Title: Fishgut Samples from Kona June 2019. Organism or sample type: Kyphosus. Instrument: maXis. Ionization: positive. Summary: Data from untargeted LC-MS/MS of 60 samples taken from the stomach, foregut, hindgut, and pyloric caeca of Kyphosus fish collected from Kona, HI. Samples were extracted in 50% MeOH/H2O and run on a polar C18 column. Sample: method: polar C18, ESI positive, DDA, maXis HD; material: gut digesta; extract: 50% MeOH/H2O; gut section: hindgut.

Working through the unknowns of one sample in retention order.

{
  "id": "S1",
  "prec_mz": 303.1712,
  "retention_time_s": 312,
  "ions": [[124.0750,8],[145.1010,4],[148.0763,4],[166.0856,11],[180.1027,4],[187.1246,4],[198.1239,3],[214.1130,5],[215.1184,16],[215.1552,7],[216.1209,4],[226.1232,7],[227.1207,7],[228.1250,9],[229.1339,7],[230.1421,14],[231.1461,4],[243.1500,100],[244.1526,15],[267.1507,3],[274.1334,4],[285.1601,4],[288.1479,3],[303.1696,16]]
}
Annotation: [M+H]+ of C17H22N2O3; a weak lead is CCC1=C(C)C(=O)NC1=Cc1[nH]c(C)c(CCC(=O)O)c1C or something close to it. Likely class: Tetrapyrroles and derivatives.
Annotated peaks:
  303.1696 C17H23N2O3+ precursor
  243.1500 C15H19N2O+ (loss of C2H4O2)
  230.1421 C14H18N2O+•
  229.1339 C14H17N2O+ (loss of C3H6O2)
  226.1232 C15H16NO+ (loss of C2H7NO2)
  215.1552 C14H19N2+ (loss of C3H4O3)
  215.1184 C13H15N2O+ (loss of C4H8O2)
  180.1027 C10H14NO2+ (loss of C7H9NO)
  166.0856 C9H12NO2+ (loss of C8H11NO)
  148.0763 C9H10NO+ (loss of C8H13NO2)
  124.0750 C7H10NO+ (loss of C10H13NO2)
Chance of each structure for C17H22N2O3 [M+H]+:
  CCC1=C(C)C(=O)NC1=Cc1[nH]c(C)c(CCC(=O)O)c1C (0.20)
  CCC1=C(CC)C(=Cc2[nH]cc(CCC(=O)O)c2C)NC1=O (0.04)
  CCC1=C(C)C(=O)NC1=Cc1cc(C)c(CCCC(=O)O)[nH]1 (0.03)
  none of these (0.73)

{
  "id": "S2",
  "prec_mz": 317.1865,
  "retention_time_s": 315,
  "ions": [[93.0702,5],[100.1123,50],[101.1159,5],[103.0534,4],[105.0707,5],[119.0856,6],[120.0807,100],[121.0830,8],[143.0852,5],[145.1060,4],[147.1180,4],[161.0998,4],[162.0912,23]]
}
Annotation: Best ion formula, uncertain: C18H25N2O3+.
Annotated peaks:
  162.0912 C10H12NO+ (loss of C8H13NO2)
  143.0852 C11H11+ (loss of C7H14N2O3)
  120.0807 C8H10N+ (loss of C10H15NO3)
  119.0856 C9H11+ (loss of C9H14N2O3)
  105.0707 C8H9+
  100.1123 C6H14N+
  93.0702 C7H9+

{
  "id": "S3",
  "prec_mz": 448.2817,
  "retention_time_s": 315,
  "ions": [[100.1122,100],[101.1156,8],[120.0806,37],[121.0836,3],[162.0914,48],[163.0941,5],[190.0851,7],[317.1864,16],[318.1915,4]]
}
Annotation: Ion C24H38N3O5+, likely [M+H]+ of C24H37N3O5; structure open. Likely class: Carboxylic acids and derivatives. Another ion of the same compound would help confirm this.
Annotated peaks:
  317.1864 C18H25N2O3+ (loss of C6H13NO2)
  162.0914 C10H12NO+
  120.0806 C8H10N+
  100.1122 C6H14N+

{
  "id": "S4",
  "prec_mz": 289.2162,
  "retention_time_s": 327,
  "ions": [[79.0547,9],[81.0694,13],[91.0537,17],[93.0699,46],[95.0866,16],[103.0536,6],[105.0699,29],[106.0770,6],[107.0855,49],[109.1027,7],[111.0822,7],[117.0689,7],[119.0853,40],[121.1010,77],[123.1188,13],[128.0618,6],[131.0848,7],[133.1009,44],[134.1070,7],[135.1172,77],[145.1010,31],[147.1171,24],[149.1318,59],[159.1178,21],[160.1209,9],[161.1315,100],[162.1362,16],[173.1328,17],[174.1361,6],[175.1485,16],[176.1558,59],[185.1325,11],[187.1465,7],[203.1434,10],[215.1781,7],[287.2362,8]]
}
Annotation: Composition C19H29O2+; not identified further.
Annotated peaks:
  203.1434 C14H19O+ (loss of C5H10O)
  185.1325 C14H17+ (loss of C5H12O2)
  176.1558 C13H20+•
  175.1485 C13H19+ (loss of C6H10O2)
  173.1328 C13H17+ (loss of C6H12O2)
  159.1178 C12H15+ (loss of C7H14O2)
  149.1318 C11H17+ (loss of C8H12O2)
  147.1171 C11H15+ (loss of C8H14O2)
  145.1010 C11H13+ (loss of C8H16O2)
  135.1172 C10H15+ (loss of C9H14O2)
  133.1009 C10H13+ (loss of C9H16O2)
  131.0848 C10H11+ (loss of C9H18O2)
  121.1010 C9H13+ (loss of C10H16O2)
  119.0853 C9H11+ (loss of C10H18O2)
  107.0855 C8H11+ (loss of C11H18O2)
  105.0699 C8H9+ (loss of C11H20O2)
  103.0536 C8H7+ (loss of C11H22O2)
  93.0699 C7H9+ (loss of C12H20O2)
  91.0537 C7H7+ (loss of C12H22O2)
  81.0694 C6H9+
  79.0547 C6H7+

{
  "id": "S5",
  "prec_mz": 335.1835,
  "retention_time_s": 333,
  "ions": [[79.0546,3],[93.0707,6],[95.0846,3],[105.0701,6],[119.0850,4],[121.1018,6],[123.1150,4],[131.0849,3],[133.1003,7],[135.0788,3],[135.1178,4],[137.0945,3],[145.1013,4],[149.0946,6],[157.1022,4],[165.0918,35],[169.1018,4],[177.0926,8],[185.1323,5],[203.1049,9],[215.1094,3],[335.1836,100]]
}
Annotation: Best ion formula, uncertain: C17H28NaO5+.
Annotated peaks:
  335.1836 C17H28NaO5+ precursor
  203.1049 C11H16NaO2+ (loss of C6H12O3)
  185.1323 C14H17+ (loss of C3H11NaO5)
  169.1018 C13H13+ (loss of C4H15NaO5)
  165.0918 C10H13O2+ (loss of C7H15NaO3)
  157.1022 C12H13+ (loss of C5H15NaO5)
  149.0946 C8H14NaO+ (loss of C9H14O4)
  145.1013 C11H13+ (loss of C6H15NaO5)
  137.0945 C7H14NaO+ (loss of C10H14O4)
  135.1178 C10H15+
  135.0788 C7H12NaO+
  133.1003 C10H13+
  131.0849 C10H11+
  121.1018 C9H13+
  119.0850 C9H11+
  105.0701 C8H9+
  95.0846 C7H11+
  93.0707 C7H9+
  79.0546 C6H7+
Chance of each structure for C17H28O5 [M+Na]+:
  Arteether, CCOC1OC2OC3(C)CCC4C(C)CCC(C1C)C24OO3 (0.23)
  none of these (0.77)

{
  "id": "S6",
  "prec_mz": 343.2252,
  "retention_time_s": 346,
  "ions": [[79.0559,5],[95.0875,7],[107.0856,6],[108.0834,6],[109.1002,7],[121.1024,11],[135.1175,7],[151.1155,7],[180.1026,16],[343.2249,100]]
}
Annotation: Best ion formula, uncertain: C20H32NaO3+. Another ion of the same compound would help confirm this.

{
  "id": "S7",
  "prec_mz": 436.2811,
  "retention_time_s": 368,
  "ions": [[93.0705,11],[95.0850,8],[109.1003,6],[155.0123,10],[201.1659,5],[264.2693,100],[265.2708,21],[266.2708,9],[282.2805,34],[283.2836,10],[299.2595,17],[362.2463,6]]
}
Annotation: Best ion formula, uncertain: C21H43NO6P+.
Annotated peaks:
  362.2463 C18H37NO4P+ (loss of C3H6O2)
  299.2595 C18H35O3+ (loss of C3H8NO3P)
  282.2805 C18H36NO+ (loss of C3H7O5P)
  264.2693 C18H34N+ (loss of C3H9O6P)
  109.1003 C8H13+
  95.0850 C7H11+
  93.0705 C7H9+

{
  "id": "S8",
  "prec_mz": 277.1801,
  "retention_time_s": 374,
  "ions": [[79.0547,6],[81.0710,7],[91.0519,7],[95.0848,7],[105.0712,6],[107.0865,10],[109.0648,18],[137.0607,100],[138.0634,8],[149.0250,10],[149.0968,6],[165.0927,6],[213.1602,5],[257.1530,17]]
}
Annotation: Composition C17H25O3+; not identified further. A better scan would help confirm this.
Annotated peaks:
  149.0968 C10H13O+ (loss of C7H12O2)
  137.0607 C8H9O2+ (loss of C9H16O)
  109.0648 C7H9O+ (loss of C10H16O2)
  107.0865 C8H11+ (loss of C9H14O3)
  95.0848 C7H11+ (loss of C10H14O3)
  79.0547 C6H7+ (loss of C11H18O3)

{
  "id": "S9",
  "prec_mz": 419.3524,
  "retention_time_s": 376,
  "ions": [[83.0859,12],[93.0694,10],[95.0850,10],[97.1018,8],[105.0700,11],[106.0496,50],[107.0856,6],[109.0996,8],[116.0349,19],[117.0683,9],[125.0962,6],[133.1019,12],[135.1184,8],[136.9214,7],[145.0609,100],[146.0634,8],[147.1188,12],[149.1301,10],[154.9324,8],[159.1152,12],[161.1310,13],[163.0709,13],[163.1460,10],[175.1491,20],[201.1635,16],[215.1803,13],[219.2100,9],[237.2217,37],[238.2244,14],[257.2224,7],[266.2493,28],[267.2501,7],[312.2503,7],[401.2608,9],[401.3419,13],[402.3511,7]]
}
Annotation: Composition C27H47O3+; not identified further. Some main peaks are unassigned, so the spectrum may be mixed.

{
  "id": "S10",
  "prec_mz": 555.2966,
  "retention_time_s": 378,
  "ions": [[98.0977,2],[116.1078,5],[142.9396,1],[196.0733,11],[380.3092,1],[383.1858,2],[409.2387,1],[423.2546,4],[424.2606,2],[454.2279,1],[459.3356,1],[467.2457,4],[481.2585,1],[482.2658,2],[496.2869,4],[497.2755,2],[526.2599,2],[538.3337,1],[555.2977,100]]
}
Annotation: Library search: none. No formula scored well. Neutral losses: C5H8O4 to 423.2546, C6H10O4 to 409.2387. Small ions: 116.1078 C6H14NO+.

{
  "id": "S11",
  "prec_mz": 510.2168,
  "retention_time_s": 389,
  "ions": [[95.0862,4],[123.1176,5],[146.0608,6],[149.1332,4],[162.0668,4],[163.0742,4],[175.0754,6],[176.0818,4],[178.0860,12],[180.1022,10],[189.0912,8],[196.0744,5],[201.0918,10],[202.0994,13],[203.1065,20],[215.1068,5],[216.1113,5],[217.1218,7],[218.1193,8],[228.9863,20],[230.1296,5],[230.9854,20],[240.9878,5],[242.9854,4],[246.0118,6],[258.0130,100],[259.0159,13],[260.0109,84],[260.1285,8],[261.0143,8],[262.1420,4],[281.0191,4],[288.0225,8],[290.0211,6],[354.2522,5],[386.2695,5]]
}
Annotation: Reads as calcium adduct ion (CaC16H39N4O10Na+).

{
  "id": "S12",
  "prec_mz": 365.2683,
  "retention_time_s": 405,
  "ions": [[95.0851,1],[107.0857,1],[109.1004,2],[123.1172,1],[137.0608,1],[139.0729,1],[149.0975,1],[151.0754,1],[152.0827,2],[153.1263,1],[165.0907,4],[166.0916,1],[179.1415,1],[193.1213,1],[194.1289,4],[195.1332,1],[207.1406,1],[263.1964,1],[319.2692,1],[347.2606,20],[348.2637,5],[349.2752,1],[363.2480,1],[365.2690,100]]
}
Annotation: Composition C22H37O4+; not identified further. A better scan would help confirm this.

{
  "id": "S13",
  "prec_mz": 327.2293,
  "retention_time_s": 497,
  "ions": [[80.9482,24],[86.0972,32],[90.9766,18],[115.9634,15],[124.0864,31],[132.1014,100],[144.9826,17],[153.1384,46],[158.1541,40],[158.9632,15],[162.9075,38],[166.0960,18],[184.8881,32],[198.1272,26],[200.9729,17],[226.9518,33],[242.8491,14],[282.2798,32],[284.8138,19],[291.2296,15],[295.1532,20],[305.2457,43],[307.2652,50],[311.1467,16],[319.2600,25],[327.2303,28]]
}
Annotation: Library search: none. No formula scored well. Small ions: 158.1541 C9H20NO+, 153.1384 C9H17N2+, 124.0864 C6H10N3+, 86.0972 C5H12N+.

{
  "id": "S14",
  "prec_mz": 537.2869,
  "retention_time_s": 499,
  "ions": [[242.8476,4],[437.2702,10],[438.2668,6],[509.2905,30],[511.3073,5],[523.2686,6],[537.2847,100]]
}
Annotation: Best ion formula, uncertain: C33H37N4O3+.
Annotated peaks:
  537.2847 C33H37N4O3+ precursor
  523.2686 C32H35N4O3+ (loss of CH2)
  509.2905 C32H37N4O2+ (loss of CO)
  438.2668 C30H34N2O+•
  437.2702 C29H33N4+ (loss of C4H4O3)

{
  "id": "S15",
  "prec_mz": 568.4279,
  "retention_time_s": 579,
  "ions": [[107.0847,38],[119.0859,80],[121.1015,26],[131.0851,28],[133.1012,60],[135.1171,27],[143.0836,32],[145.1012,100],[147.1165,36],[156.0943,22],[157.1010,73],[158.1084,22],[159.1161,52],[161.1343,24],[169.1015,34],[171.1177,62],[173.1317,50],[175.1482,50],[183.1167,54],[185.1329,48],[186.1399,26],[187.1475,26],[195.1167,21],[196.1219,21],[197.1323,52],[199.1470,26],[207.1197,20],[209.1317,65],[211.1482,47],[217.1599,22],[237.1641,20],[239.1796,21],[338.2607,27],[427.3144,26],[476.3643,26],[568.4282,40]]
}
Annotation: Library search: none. No formula scored well. Small ions: 173.1317 C13H17+, 171.1177 C13H15+, 169.1015 C13H13+, 159.1161 C12H15+, 157.1010 C12H13+, 147.1165 C11H15+, 145.1012 C11H13+, 135.1171 C10H15+, 133.1012 C10H13+, 131.0851 C10H11+, 121.1015 C9H13+, 119.0859 C9H11+.

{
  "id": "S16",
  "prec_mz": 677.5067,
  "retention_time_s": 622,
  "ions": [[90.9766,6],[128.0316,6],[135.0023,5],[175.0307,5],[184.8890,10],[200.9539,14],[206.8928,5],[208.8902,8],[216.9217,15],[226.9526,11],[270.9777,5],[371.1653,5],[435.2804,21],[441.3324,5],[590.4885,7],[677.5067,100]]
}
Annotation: Composition C37H70N2NaO7+; not identified further. A better scan would help confirm this.

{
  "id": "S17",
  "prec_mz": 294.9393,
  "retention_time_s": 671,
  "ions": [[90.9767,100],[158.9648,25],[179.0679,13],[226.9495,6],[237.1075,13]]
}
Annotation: Likely inorganic or metal-containing ion.

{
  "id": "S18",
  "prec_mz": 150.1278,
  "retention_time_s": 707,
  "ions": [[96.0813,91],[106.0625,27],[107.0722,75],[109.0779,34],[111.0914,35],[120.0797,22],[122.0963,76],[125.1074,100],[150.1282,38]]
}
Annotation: Composition C10H16N+; not identified further.
Annotated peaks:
  150.1282 C10H16N+ precursor
  122.0963 C8H12N+ (loss of C2H4)
  107.0722 C7H9N+•
  96.0813 C6H10N+ (loss of C4H6)
